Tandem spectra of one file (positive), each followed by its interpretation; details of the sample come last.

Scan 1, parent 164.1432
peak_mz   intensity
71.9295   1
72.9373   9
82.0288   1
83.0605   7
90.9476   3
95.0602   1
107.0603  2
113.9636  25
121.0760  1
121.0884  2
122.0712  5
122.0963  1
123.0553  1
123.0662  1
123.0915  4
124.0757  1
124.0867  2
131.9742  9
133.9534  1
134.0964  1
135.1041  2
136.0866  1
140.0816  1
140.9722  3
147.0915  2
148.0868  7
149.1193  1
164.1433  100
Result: Likely inorganic or metal-containing ion. This scan alone may not settle the call. Estimated probability 0.78. tR 11.8 min.

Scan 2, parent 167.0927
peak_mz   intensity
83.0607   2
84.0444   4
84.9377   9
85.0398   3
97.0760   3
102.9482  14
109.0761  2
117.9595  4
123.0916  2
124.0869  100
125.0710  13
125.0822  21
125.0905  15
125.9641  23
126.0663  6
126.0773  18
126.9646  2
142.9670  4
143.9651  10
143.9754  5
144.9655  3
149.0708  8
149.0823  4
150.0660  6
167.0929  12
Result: Ion C7H11N4O+, likely [M+H]+ of C7H10N4O; structure open. Likely class: Organonitrogen compounds. Estimated probability 0.89. tR 11.8 min.
Structure candidates for C7H10N4O [M+H]+, most likely first: N-(2-amino-6-methylpyrimidin-4-yl)acetamide, CC(=O)Nc1cc(C)nc(N)n1, p=0.08 | CC(=O)Nc1nc(C)nc(C)n1 (in silico), p=0.07 | something else, p=0.85
Peak formulas, by exact mass: 124.0869: C6H10N3+ | 125.0710: C6H9N2O+ | 125.0822: C5H9N4+ | 126.0663: C5H8N3O+ | 150.0660: C7H8N3O+ | 167.0929: C7H11N4O+ precursor

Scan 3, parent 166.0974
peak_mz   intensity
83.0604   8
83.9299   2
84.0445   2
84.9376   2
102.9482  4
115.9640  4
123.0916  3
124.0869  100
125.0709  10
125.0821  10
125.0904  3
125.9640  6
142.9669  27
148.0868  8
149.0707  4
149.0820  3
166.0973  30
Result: Ion C8H12N3O+, likely [M+H]+ of C8H11N3O; structure open. Estimated probability 0.86. tR 11.8 min.
Structure candidates for C8H11N3O [M+H]+, most likely first: N-(2,5-dimethylpyrimidin-4-yl)acetamide, CC(=O)Nc1nc(C)ncc1C (in silico), p=0.09 | CC(=O)Nc1cnc(C)nc1C (in silico), p=0.04 | CC(=O)Nc1nc(C)cnc1C (in silico), p=0.04 | something else, p=0.83
Peak formulas, by exact mass: 83.0604: C4H7N2+ | 124.0869: C6H10N3+ | 125.0709: C6H9N2O+ | 148.0868: C8H10N3+ | 149.0707: C8H9N2O+ | 166.0973: C8H12N3O+ precursor

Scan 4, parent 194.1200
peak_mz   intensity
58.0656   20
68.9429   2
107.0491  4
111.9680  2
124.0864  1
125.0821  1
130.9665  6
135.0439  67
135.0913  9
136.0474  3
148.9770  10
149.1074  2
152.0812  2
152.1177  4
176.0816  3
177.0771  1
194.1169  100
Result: Small ions: 58.0656 C3H8N+. tR 11.8 min.

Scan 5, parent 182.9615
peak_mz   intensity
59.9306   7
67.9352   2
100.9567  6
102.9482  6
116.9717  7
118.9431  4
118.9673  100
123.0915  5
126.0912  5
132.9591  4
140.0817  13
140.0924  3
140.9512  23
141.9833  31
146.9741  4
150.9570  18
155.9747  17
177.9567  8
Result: Likely inorganic or metal-containing ion. Estimated probability 0.80. tR 11.8 min.

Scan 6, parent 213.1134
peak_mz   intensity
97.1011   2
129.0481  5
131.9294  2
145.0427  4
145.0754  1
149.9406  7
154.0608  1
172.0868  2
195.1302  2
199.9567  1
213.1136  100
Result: Best ion formula, uncertain: C12H13N4+. This scan alone may not settle the call. tR 11.8 min.

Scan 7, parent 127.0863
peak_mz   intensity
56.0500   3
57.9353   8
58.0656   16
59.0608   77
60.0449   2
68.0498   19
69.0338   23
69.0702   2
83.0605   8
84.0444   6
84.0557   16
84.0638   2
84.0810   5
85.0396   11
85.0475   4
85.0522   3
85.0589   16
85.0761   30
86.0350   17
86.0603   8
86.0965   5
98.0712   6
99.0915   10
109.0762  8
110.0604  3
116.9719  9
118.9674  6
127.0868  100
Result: Ion C6H11N2O+, likely [M+H]+ of C6H10N2O; structure open. Estimated probability 0.89. tR 11.8 min.
Structure candidates for C6H10N2O [M+H]+, most likely first: 2,4-dimethyl-4,5-dihydro-1H-pyrimidin-6-one, CC1=NC(C)CC(=O)N1, p=0.45 | 2-methyl-1,4,5,6-tetrahydro-1,3-diazepin-7-one, CC1=NCCCC(=O)N1, p=0.06 | something else, p=0.49
Peak formulas, by exact mass: 58.0656: C3H8N+ | 59.0608: C2H7N2+ | 68.0498: C4H6N+ | 69.0338: C4H5O+ | 83.0605: C4H7N2+ | 84.0444: C4H6NO+ | 84.0810: C5H10N+ | 85.0396: C3H5N2O+ | 85.0761: C4H9N2+ | 99.0915: C5H11N2+ | 109.0762: C6H9N2+ | 127.0868: C6H11N2O+ precursor

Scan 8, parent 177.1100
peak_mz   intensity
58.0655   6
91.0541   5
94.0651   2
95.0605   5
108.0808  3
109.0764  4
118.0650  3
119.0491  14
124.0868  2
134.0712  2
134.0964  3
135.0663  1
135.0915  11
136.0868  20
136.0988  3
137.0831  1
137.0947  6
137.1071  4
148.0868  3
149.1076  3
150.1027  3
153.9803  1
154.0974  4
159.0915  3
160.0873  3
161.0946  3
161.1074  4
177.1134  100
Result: Small ions: 124.0868 C6H10N3+, 109.0764 C6H9N2+, 108.0808 C7H10N+, 95.0605 C5H7N2+, 94.0651 C6H8N+, 58.0655 C3H8N+. tR 11.8 min.

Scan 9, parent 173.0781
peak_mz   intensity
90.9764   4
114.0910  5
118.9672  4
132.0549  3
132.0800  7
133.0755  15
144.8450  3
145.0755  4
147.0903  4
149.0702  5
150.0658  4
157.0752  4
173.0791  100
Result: Likely inorganic or metal-containing ion. This scan alone may not settle the call. Estimated probability 0.78. tR 11.8 min.

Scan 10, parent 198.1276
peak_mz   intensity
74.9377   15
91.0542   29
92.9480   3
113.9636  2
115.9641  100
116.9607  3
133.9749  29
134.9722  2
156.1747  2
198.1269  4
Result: Composition C14H16N+; not identified further. Some main peaks are unassigned, so the spectrum may be mixed. tR 11.8 min.

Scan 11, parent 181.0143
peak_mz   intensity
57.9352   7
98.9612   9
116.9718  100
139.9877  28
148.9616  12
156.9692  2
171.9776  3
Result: Likely inorganic or metal-containing ion. Estimated probability 0.80. tR 11.9 min.

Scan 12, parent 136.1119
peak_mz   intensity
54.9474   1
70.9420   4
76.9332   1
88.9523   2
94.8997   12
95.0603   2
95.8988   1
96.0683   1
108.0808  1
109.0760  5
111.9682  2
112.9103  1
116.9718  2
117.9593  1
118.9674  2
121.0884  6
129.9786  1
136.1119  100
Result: Best ion formula, uncertain: C9H14N+. tR 11.9 min.

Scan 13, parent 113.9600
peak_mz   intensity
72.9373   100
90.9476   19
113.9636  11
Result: Likely inorganic or metal-containing ion. Estimated probability 0.80. tR 11.9 min.

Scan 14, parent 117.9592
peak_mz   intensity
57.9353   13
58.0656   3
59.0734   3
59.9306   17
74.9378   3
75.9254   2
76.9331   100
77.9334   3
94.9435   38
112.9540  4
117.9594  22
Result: Likely inorganic or metal-containing ion. Estimated probability 0.80. tR 11.9 min.

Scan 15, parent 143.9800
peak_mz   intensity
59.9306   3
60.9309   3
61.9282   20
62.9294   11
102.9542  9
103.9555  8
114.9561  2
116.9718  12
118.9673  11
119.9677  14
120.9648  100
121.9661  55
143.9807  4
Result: Likely inorganic or metal-containing ion. Estimated probability 0.80. tR 11.9 min.

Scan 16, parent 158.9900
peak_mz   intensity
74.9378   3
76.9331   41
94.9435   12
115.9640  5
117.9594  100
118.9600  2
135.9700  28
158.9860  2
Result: Likely inorganic or metal-containing ion. Estimated probability 0.80. tR 11.9 min.

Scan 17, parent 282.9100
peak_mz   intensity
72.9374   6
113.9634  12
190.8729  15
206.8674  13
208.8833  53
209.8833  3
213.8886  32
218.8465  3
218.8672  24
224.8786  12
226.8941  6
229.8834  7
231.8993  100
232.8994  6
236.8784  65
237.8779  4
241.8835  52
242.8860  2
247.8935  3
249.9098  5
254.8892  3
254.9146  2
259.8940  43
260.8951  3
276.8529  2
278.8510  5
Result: Likely inorganic or metal-containing ion. Estimated probability 0.80. tR 11.9 min.

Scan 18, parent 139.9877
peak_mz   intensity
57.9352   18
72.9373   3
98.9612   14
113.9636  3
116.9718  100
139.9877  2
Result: Likely inorganic or metal-containing ion. Estimated probability 0.80. tR 11.9 min.

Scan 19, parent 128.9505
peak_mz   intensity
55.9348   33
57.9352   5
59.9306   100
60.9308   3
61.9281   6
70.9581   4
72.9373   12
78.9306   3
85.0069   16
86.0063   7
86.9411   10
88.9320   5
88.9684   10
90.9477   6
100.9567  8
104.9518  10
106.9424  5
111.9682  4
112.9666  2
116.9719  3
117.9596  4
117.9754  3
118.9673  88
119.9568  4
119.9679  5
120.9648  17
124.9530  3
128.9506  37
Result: Likely inorganic or metal-containing ion. Estimated probability 0.80. tR 11.9 min.

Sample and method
Organism or sample type: Rattus
Acquired on: Q Exactive
Preparation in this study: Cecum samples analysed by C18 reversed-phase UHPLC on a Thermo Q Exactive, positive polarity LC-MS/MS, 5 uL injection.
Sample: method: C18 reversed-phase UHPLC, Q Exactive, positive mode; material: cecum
Title: SEED - Rat Cecum
MassIVE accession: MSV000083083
